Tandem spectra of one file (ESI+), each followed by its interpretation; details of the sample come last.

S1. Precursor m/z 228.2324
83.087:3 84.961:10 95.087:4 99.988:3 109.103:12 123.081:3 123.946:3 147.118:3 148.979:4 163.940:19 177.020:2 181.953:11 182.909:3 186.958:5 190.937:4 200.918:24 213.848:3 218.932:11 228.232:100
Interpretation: Reads as inorganic or metal-containing ion. A better scan would help confirm this. Estimated probability 0.78. RT = 495 s

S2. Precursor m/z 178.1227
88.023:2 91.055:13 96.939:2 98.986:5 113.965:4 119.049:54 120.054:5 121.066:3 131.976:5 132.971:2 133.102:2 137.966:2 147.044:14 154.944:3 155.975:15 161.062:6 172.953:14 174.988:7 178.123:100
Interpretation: Best ion formula, uncertain: C11H16NO+. Estimated probability 0.87. RT = 496 s.
Annotated peaks: 178.123 C11H16NO+ precursor | 119.049 C8H7O+ (C3H9N lost) | 91.055 C7H7+ (C4H9NO lost)

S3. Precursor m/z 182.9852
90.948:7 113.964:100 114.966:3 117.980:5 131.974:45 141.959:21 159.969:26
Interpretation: Reads as inorganic or metal-containing ion. Estimated probability 0.80. RT = 497 s

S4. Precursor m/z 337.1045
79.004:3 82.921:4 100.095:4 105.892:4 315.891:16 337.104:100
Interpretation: The ion is C18H18NaO5+. This ion alone may not settle the call. RT = 497 s

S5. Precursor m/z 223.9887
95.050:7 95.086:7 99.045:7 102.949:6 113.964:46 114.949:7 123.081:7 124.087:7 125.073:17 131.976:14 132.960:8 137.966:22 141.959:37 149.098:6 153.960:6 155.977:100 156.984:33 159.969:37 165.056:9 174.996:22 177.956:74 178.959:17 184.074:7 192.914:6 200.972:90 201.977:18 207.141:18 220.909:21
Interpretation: Reads as inorganic or metal-containing ion. Estimated probability 0.80. RT = 498 s

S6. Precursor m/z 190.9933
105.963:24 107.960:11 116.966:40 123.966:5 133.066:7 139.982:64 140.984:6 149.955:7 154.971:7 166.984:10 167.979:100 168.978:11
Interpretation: Reads as inorganic or metal-containing ion. Estimated probability 0.80. RT = 498 s

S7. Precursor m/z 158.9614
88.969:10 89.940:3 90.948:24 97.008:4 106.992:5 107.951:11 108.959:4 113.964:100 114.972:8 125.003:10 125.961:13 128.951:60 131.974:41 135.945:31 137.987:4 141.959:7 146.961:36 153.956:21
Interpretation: Reads as inorganic or metal-containing ion. Estimated probability 0.80. RT = 498 s

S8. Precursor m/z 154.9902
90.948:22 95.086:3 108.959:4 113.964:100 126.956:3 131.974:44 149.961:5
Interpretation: Reads as inorganic or metal-containing ion. Estimated probability 0.80. RT = 499 s

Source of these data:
Species: Homo sapiens
Acquired on: Q Exactive
Preparation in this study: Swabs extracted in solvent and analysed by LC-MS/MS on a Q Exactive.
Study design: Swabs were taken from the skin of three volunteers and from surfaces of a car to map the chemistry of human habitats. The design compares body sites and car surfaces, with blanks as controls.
Material: skin swab
Dataset: MS Group 3 through 3
Keywords: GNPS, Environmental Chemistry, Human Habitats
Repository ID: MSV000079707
